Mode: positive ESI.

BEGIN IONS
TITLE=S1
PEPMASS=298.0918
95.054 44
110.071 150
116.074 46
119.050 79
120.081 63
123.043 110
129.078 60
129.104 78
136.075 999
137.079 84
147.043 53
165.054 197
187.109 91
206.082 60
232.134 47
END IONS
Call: Ion formula probably C13H16NO7+. Likely class: Carboxylic acids and derivatives. (p = 0.66). RT = 53 s.
Assigned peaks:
- 206.082 C11H12NO3+ (C2H4O4 lost)
- 165.054 C9H9O3+
- 147.043 C9H7O2+
- 136.075 C8H10NO+
- 123.043 C7H7O2+
- 120.081 C8H10N+
- 119.050 C8H7O+

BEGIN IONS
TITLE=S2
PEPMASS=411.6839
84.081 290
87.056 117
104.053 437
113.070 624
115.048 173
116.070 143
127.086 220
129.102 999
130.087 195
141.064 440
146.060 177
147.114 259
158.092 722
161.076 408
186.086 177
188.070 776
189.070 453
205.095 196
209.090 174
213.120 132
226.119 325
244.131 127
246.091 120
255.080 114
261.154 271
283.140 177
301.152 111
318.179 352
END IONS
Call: By mass alone: 116.070 C5H10NO2+, 87.056 C3H7N2O+, 84.081 C5H10N+. Often a marker: 84.081 (lysine or pipecolate immonium); isomers are possible. RT = 54 s

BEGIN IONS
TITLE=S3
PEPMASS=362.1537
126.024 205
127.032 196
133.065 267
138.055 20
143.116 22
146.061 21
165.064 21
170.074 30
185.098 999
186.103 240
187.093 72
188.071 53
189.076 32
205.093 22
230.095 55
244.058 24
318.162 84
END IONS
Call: Tentative formulas, best first: C18H24N3O3S+ (score 0.14, explains 90%). RT = 56 s

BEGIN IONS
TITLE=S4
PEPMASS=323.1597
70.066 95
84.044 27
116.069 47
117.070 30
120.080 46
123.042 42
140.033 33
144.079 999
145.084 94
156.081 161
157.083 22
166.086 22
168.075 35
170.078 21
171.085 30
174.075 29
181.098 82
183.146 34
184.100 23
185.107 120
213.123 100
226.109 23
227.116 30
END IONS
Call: Ion formula probably C16H23N2O5+. (p = 0.57). RT = 58 s.
Assigned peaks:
- 213.123 C10H17N2O3+
- 185.107 C12H13N2+
- 181.098 C9H13N2O2+
- 156.081 C11H10N+
- 144.079 C10H10N+
- 120.080 C8H10N+
- 116.069 C5H10NO2+
- 70.066 C4H8N+

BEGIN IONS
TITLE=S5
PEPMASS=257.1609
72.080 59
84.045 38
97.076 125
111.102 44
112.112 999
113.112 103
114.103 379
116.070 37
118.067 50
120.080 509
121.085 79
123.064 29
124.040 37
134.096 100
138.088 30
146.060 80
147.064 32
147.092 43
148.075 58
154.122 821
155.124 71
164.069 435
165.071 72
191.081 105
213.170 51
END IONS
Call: By mass alone: 134.096 C9H12N+, 120.080 C8H10N+, 112.112 C7H14N+, 97.076 C5H9N2+, 72.080 C4H10N+. Often a marker: 120.080 (phenylalanine immonium); isomers are possible. Tentative formulas, best first: C11H21N4O3+ (score 0.15, explains 79%). RT = 66 s

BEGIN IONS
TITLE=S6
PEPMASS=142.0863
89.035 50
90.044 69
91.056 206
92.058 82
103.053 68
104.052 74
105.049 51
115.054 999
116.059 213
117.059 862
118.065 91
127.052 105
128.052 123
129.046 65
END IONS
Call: Ion formula probably C7H12NO2+. Much of the strong signal is not assigned to this ion. RT = 67 s

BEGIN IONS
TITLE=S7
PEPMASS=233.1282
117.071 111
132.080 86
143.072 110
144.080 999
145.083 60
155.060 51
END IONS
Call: C13H17N2O2+; most likely C13H16N2O2 as [M+H]+. No structure assigned. Likely class: Indoles and derivatives. (p = 0.86). RT = 123 s.
Assigned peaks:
- 155.060 C10H7N2+ (C3H10O2 lost)
- 144.080 C10H10N+ (C3H7NO2 lost)
- 132.080 C9H10N+
- 117.071 C9H9+

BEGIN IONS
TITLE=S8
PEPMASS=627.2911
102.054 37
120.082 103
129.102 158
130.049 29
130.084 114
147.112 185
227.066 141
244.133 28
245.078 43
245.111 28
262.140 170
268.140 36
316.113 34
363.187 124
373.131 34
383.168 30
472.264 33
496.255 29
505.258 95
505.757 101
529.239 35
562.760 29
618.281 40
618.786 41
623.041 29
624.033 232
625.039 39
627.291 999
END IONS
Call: By mass alone: 102.054 C4H8NO2+. RT = 168 s

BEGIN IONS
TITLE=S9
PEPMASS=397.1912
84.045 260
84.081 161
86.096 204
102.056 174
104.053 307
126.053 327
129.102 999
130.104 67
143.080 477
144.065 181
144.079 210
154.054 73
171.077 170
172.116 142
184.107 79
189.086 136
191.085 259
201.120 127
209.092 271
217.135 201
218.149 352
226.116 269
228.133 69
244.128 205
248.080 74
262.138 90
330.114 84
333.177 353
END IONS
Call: Precursor loses CH2O2 + H2O to 333.177. By mass alone: 102.056 C4H8NO2+, 86.096 C5H12N+, 84.081 C5H10N+, 84.045 C4H6NO+. Often a marker: 86.096 (leucine or isoleucine immonium), 84.081 (lysine or pipecolate immonium), 84.045 (glutamate or glutamine fragment); isomers are possible. RT = 169 s

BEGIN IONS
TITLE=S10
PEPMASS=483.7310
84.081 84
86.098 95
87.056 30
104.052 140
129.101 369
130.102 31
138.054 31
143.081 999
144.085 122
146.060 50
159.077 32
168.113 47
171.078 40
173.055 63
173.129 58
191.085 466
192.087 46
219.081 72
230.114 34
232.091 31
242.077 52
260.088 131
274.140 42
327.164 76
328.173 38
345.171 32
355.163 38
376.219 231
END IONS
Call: By mass alone: 86.098 C5H12N+, 84.081 C5H10N+. RT = 176 s

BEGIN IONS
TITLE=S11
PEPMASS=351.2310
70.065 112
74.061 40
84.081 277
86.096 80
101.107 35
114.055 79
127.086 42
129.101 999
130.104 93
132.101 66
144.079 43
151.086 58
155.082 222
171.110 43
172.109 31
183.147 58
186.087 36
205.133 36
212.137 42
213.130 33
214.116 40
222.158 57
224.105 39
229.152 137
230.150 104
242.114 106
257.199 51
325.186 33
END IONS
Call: By mass alone: 114.055 C5H8NO2+, 86.096 C5H12N+, 84.081 C5H10N+, 70.065 C4H8N+. Often a marker: 84.081 (lysine or pipecolate immonium); isomers are possible. RT = 179 s

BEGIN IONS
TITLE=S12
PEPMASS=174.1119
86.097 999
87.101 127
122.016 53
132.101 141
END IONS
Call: C8H16NO3+; most likely C8H15NO3 as [M+H]+. No structure assigned. (p = 0.88). RT = 182 s.
Assigned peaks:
- 132.101 C6H14NO2+ (C2H2O lost)
- 86.097 C5H12N+ (C3H4O3 lost)
Structure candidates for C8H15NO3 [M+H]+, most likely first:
- N-Acetyl-allo-isoleucine, CCC(C)C(NC(C)=O)C(=O)O 32%
- N-acetyl-l-leucine, CC(=O)NC(CC(C)C)C(=O)O 10%
- N-acetyl-d-norleucine, CCCCC(NC(C)=O)C(=O)O 9%
- none of these 49%

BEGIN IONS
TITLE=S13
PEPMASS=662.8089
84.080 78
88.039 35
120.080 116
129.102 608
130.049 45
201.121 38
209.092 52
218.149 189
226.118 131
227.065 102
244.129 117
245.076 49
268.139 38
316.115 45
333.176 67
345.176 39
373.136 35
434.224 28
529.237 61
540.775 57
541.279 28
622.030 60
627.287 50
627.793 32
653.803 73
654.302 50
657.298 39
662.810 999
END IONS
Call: By mass alone: 120.080 C8H10N+, 88.039 C3H6NO2+, 84.080 C5H10N+. Often a marker: 120.080 (phenylalanine immonium); isomers are possible. RT = 183 s

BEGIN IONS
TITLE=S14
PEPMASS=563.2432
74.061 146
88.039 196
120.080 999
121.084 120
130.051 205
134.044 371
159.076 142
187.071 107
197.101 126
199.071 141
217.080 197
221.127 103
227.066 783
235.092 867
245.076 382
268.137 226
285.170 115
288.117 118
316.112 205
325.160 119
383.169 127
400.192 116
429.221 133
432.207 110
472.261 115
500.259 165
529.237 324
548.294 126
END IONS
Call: By mass alone: 120.080 C8H10N+, 88.039 C3H6NO2+, 74.061 C3H8NO+. Often a marker: 120.080 (phenylalanine immonium); isomers are possible. Tentative formulas, best first: C24H39N2O13+ (score 0.09, explains 93%). RT = 185 s

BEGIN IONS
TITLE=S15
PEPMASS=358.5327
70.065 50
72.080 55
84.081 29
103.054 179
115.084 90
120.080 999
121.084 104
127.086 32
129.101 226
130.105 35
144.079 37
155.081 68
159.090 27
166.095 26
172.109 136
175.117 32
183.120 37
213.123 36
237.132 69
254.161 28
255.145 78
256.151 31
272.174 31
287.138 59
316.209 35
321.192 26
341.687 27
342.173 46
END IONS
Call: By mass alone: 72.080 C4H10N+, 70.065 C4H8N+. RT = 187 s

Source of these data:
Source given for the study: food metagenome
Acquired on: maXis
Material: food
Extract: ethanol-water
Method: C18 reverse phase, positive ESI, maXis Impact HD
Project: GFOP - Food - Plate1-26;28
